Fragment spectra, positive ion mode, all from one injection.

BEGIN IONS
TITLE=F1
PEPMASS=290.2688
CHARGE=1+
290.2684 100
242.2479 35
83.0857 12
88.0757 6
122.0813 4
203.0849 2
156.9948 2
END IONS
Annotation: C16H36NO3+; most likely C16H35NO3 as [M+H]+. No structure assigned. Likely class: Organonitrogen compounds. Confidence 0.76. RT 268 s.
Ranked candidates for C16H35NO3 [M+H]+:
  N,N-bis(2-hydroxyethyl)dodecan-1-amine oxide, CCCCCCCCCCCC[N+]([O-])(CCO)CCO (0.46)
  other (0.54)
Peak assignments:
  m/z 83.0857 C6H11+
  m/z 88.0757 C4H10NO+
  m/z 122.0813 C4H12NO3+ loss of C12H24
  m/z 242.2479 C15H32NO+ loss of CH4O2
  m/z 290.2684 C16H36NO3+ precursor

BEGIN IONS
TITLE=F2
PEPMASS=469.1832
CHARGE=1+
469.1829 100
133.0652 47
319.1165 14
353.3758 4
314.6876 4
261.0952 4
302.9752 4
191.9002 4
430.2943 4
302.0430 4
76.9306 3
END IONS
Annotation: Best ion formula, uncertain: C24H30NaO8+. Confidence 0.86. RT 254 s.
Ranked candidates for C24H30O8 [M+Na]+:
  CC=Cc1cc(OC)c(OC(C)C(OC(C)=O)c2cc(OC)c(O)c(OC)c2)c(OC)c1 (0.12)
  other (0.88)
Peak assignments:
  m/z 133.0652 C9H9O+
  m/z 261.0952 C9H18NaO7+
  m/z 469.1829 C24H30NaO8+ precursor

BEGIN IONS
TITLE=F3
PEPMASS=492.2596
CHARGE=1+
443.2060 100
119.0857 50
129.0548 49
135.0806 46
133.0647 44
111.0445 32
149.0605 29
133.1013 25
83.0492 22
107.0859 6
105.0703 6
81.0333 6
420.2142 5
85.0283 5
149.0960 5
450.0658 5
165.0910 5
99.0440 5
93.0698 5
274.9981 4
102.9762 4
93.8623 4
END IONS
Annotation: C26H38NO8+; most likely C26H34O8 as [M+NH4]+. No structure assigned. Confidence 0.86. RT 282 s.
Peak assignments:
  m/z 81.0333 C5H5O+
  m/z 83.0492 C5H7O+
  m/z 85.0283 C4H5O2+
  m/z 93.0698 C7H9+
  m/z 99.0440 C5H7O2+
  m/z 105.0703 C8H9+
  m/z 107.0859 C8H11+
  m/z 111.0445 C6H7O2+
  m/z 119.0857 C9H11+
  m/z 129.0548 C6H9O3+
  m/z 133.0647 C9H9O+
  m/z 133.1013 C10H13+
  m/z 135.0806 C9H11O+
  m/z 149.0605 C9H9O2+
  m/z 149.0960 C10H13O+
  m/z 165.0910 C10H13O2+
  m/z 443.2060 C25H31O7+ loss of CH7NO

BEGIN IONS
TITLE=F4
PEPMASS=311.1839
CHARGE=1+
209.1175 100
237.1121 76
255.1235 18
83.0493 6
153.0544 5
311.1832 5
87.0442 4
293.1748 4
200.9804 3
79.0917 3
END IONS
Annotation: C17H27O5+; most likely C17H26O5 as [M+H]+. No structure assigned. Confidence 0.83. RT 277 s.
Peak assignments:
  m/z 83.0493 C5H7O+
  m/z 153.0544 C8H9O3+ loss of C9H18O2
  m/z 209.1175 C12H17O3+ loss of C5H10O2
  m/z 237.1121 C13H17O4+ loss of C4H10O
  m/z 255.1235 C13H19O5+ loss of C4H8
  m/z 311.1832 C17H27O5+ precursor

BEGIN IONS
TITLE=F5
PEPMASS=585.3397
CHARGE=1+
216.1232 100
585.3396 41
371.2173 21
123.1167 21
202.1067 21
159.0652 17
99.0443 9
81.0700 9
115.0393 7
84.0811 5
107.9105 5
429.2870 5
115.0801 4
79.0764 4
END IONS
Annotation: Best ion formula, uncertain: C29H49N2O10+. Confidence 0.58. RT 261 s.
Peak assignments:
  m/z 81.0700 C6H9+
  m/z 84.0811 C5H10N+
  m/z 99.0443 C5H7O2+
  m/z 115.0393 C5H7O3+
  m/z 123.1167 C9H15+
  m/z 159.0652 C7H11O4+
  m/z 202.1067 C9H16NO4+
  m/z 216.1232 C10H18NO4+
  m/z 371.2173 C18H31N2O6+
  m/z 585.3396 C29H49N2O10+ precursor

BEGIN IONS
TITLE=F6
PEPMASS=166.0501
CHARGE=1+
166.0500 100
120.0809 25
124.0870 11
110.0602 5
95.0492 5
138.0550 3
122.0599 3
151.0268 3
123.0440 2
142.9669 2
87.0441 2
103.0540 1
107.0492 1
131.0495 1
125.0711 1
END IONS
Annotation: C8H8NO3+; most likely C8H7NO3 as [M+H]+. No structure assigned. RT 285 s.

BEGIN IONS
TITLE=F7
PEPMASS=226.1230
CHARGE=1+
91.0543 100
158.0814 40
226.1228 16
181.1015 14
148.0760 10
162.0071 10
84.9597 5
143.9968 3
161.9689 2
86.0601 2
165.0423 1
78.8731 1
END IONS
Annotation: Best ion formula, uncertain: C15H16NO+. Confidence 0.64. RT 268 s.
Ranked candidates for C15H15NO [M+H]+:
  N-Benzyl-2-phenylacetamide, O=C(Cc1ccccc1)NCc1ccccc1 (0.08)
  N,N-dibenzylformamide, O=CN(Cc1ccccc1)Cc1ccccc1 (0.03)
  other (0.89)
Peak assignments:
  m/z 91.0543 C7H7+ loss of C8H9NO
  m/z 148.0760 C9H10NO+ loss of C6H6
  m/z 181.1015 C14H13+ loss of CH3NO
  m/z 226.1228 C15H16NO+ precursor

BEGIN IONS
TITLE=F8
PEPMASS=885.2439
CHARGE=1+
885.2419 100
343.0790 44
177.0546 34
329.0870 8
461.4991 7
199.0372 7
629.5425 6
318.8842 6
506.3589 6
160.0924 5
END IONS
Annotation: [M+Na]+ of C40H46O21; a weak lead is COc1cc(C=CC(=O)OCC2OC(COC(C)=O)(OC3OC(COC(C)=O)C(O)C(OC(C)=O)C3OC(C)=O)C(OC(=O)C=Cc3ccc(O)c(OC)c3)C2O)ccc1O or something close to it. Likely class: Carboxylic acids and derivatives. A better scan would help confirm this. Confidence 0.52. RT 252 s.
Ranked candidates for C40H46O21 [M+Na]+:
  COc1cc(C=CC(=O)OCC2OC(COC(C)=O)(OC3OC(COC(C)=O)C(OC(C)=O)C(O)C3OC(C)=O)C(OC(=O)C=Cc3ccc(O)c(OC)c3)C2O)ccc1O (0.30)
  COc1cc(C=CC(=O)OCC2OC(COC(C)=O)(OC3OC(COC(C)=O)C(O)C(OC(C)=O)C3OC(C)=O)C(OC(=O)C=Cc3ccc(O)c(OC)c3)C2O)ccc1O (0.17)
  COc1cc(C=CC(=O)OCC2OC(COC(C)=O)(OC3OC(COC(C)=O)C(OC(C)=O)C(OC(C)=O)C3O)C(OC(=O)C=Cc3ccc(O)c(OC)c3)C2O)ccc1O (0.11)
  COc1cc(C=CC(=O)OCC2OC(CO)(OC3OC(COC(C)=O)C(OC(C)=O)C(OC(C)=O)C3OC(C)=O)C(OC(=O)C=Cc3ccc(O)c(OC)c3)C2O)ccc1O (0.06)
  other (0.36)
Peak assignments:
  m/z 177.0546 C10H9O3+
  m/z 199.0372 C10H8NaO3+
  m/z 329.0870 C14H17O9+
  m/z 343.0790 C16H16NaO7+
  m/z 885.2419 C40H46NaO21+ precursor

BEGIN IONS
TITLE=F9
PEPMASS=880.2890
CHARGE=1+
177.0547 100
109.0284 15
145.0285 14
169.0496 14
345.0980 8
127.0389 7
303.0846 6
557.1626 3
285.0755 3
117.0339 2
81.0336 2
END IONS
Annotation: [M+NH4]+ of C40H46O21; a weak lead is COc1cc(C=CC(=O)OCC2OC(COC(C)=O)(OC3OC(COC(C)=O)C(O)C(OC(C)=O)C3OC(C)=O)C(OC(=O)C=Cc3ccc(O)c(OC)c3)C2O)ccc1O or something close to it. Likely class: Carboxylic acids and derivatives. Confidence 0.53. RT 252 s.
Ranked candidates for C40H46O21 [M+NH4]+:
  COc1cc(C=CC(=O)OCC2OC(COC(C)=O)(OC3OC(COC(C)=O)C(OC(C)=O)C(O)C3OC(C)=O)C(OC(=O)C=Cc3ccc(O)c(OC)c3)C2O)ccc1O (0.30)
  COc1cc(C=CC(=O)OCC2OC(COC(C)=O)(OC3OC(COC(C)=O)C(O)C(OC(C)=O)C3OC(C)=O)C(OC(=O)C=Cc3ccc(O)c(OC)c3)C2O)ccc1O (0.19)
  COc1cc(C=CC(=O)OCC2OC(COC(C)=O)(OC3OC(COC(C)=O)C(OC(C)=O)C(OC(C)=O)C3O)C(OC(=O)C=Cc3ccc(O)c(OC)c3)C2O)ccc1O (0.09)
  other (0.42)
Peak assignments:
  m/z 109.0284 C6H5O2+
  m/z 127.0389 C6H7O3+
  m/z 145.0285 C9H5O2+
  m/z 169.0496 C8H9O4+
  m/z 177.0547 C10H9O3+
  m/z 345.0980 C18H17O7+

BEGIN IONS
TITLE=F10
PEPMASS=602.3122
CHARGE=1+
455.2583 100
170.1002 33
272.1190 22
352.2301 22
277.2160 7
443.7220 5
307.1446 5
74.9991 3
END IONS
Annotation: Best ion formula, uncertain: C28H48N3O9S+. A better scan would help confirm this. Confidence 0.62. RT 245 s.
Peak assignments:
  m/z 170.1002 C9H16NS+
  m/z 272.1190 C18H14N3+
  m/z 277.2160 C18H29O2+
  m/z 307.1446 C19H19N2O2+
  m/z 352.2301 C20H34NO2S+
  m/z 455.2583 C23H39N2O5S+ loss of C5H9NO4

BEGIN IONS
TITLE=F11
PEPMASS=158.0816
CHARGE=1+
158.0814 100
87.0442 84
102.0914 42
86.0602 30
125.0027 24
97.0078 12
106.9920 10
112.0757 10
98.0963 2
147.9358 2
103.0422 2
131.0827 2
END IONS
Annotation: Best ion formula, uncertain: C7H12NO3+. Confidence 0.76. RT 247 s.
Peak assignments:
  m/z 86.0602 C4H8NO+ loss of C3H4O2
  m/z 87.0442 C4H7O2+ loss of C3H5NO
  m/z 102.0914 C5H12NO+ loss of C2O2
  m/z 112.0757 C6H10NO+ loss of CH2O2
  m/z 158.0814 C7H12NO3+ precursor

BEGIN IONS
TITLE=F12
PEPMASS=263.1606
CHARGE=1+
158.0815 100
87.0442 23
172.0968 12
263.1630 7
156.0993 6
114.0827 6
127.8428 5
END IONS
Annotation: Best ion formula, uncertain: C11H23N2O5+. Confidence 0.80. RT 244 s.
Ranked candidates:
  NCCOCCOCCNC(=O)CCCC(=O)O as [M+H]+ (0.06)
  2-(butanoylamino)-5-ethoxy-5-oxopentanoic acid, CCCC(=O)NC(CCC(=O)OCC)C(=O)O as [M+NH4]+ (0.06)
  other (0.88)
Peak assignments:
  m/z 87.0442 C4H7O2+ loss of C7H16N2O3
  m/z 158.0815 C7H12NO3+ loss of C4H11NO2
  m/z 172.0968 C8H14NO3+ loss of C3H9NO2
  m/z 263.1630 C11H23N2O5+ precursor

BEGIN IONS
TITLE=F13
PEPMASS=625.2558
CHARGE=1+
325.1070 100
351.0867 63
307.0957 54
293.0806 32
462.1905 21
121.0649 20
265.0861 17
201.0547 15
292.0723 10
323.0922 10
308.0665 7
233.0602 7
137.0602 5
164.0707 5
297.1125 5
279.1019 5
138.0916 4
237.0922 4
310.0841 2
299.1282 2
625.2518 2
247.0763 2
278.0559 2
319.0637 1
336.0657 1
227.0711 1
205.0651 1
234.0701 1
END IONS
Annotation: Tentatively Grossamide or its isomer, COc1cc(C2Oc3c(OC)cc(C=CC(=O)NCCc4ccc(O)cc4)cc3C2C(=O)NCCc2ccc(O)cc2)ccc1O (C36H36N2O8, [M+H]+). Likely class: 2-arylbenzofuran flavonoids. Confidence 0.50. RT 242 s.
Ranked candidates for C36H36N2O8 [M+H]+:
  Grossamide or its isomer, COc1cc(C2Oc3c(OC)cc(C=CC(=O)NCCc4ccc(O)cc4)cc3C2C(=O)NCCc2ccc(O)cc2)ccc1O (0.50)
  COc1cc(C=C(Oc2ccc(C=CC(=O)NCCc3ccc(O)cc3)cc2OC)C(=O)NCCc2ccc(O)cc2)ccc1O (0.03)
  other (0.47)
Peak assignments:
  m/z 121.0649 C8H9O+
  m/z 137.0602 C8H9O2+
  m/z 138.0916 C8H12NO+
  m/z 164.0707 C9H10NO2+
  m/z 201.0547 C12H9O3+
  m/z 233.0602 C16H9O2+
  m/z 237.0922 C16H13O2+
  m/z 265.0861 C17H13O3+
  m/z 279.1019 C18H15O3+
  m/z 292.0723 C18H12O4+•
  m/z 293.0806 C18H13O4+
  m/z 297.1125 C18H17O4+
  m/z 307.0957 C19H15O4+
  m/z 323.0922 C19H15O5+
  m/z 325.1070 C19H17O5+
  m/z 351.0867 C20H15O6+
  m/z 462.1905 C27H28NO6+ loss of C9H9NO2
  m/z 625.2518 C36H37N2O8+ precursor

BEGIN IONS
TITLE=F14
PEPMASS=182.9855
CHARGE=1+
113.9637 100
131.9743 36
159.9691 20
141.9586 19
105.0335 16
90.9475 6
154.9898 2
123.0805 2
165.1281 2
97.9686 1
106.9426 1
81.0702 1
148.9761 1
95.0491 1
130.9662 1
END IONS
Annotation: Likely inorganic or metal-containing ion. Confidence 0.80. RT 269 s.

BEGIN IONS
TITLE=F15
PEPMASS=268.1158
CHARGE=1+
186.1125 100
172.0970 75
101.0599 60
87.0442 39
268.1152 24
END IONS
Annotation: Best ion formula, uncertain: C11H19NNaO5+. Another ion of the same compound would help confirm this. Confidence 0.78. RT 285 s.
Peak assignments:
  m/z 87.0442 C4H7O2+ loss of C7H12NNaO3
  m/z 101.0599 C5H9O2+ loss of C6H10NNaO3
  m/z 172.0970 C8H14NO3+ loss of C3H5NaO2
  m/z 186.1125 C9H16NO3+ loss of C2H3NaO2
  m/z 268.1152 C11H19NNaO5+ precursor

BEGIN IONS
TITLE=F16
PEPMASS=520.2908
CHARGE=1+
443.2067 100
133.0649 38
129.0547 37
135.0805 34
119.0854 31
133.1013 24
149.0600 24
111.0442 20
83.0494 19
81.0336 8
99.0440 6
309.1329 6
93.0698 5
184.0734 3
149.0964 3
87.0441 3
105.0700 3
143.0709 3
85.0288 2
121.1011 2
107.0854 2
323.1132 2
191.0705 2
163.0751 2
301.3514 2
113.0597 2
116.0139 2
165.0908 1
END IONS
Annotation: C28H42NO8+; most likely C28H38O8 as [M+NH4]+. No structure assigned. Confidence 0.79. RT 282 s.
Peak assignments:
  m/z 81.0336 C5H5O+
  m/z 83.0494 C5H7O+
  m/z 93.0698 C7H9+
  m/z 99.0440 C5H7O2+
  m/z 111.0442 C6H7O2+
  m/z 119.0854 C9H11+
  m/z 129.0547 C6H9O3+
  m/z 133.0649 C9H9O+
  m/z 133.1013 C10H13+
  m/z 135.0805 C9H11O+
  m/z 149.0600 C9H9O2+
  m/z 309.1329 C16H21O6+
  m/z 443.2067 C25H31O7+ loss of C3H11NO

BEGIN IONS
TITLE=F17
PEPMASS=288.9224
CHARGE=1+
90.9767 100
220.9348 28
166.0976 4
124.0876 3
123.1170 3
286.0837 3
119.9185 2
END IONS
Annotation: Likely inorganic or metal-containing ion. Confidence 0.80. RT 245 s.

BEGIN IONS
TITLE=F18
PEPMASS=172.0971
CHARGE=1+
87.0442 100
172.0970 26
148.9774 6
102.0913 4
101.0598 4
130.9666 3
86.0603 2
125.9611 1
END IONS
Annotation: Ion formula C8H14NO3+; adduct and structure open. A better scan would help confirm this. Confidence 0.97. RT 237 s.
Peak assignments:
  m/z 87.0442 C4H7O2+ loss of C4H7NO
  m/z 172.0970 C8H14NO3+ precursor

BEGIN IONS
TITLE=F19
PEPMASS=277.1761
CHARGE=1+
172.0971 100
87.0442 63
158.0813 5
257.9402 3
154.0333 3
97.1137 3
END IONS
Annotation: Best ion formula, uncertain: C12H25N2O5+. Confidence 0.90. RT 254 s.
Peak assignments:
  m/z 87.0442 C4H7O2+ loss of C8H18N2O3
  m/z 158.0813 C7H12NO3+ loss of C5H13NO2
  m/z 172.0971 C8H14NO3+ loss of C4H11NO2

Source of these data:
Organism or sample type: Zea mays
Acquired on: Q-Exactive
Preparation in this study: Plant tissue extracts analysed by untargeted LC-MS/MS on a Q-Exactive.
Study design: Time-course metabolomics of sprouting corn seeds, roots and sprouts, comparing uninoculated controls with seeds treated with Bacillus subtilis (SRF) and a wild-type Bacillus strain (WT). The design samples four time points across plant tissues.
Sample: material: root; time: time point T3; treatment: uninoculated control
Title: Corn Time Laps II
MassIVE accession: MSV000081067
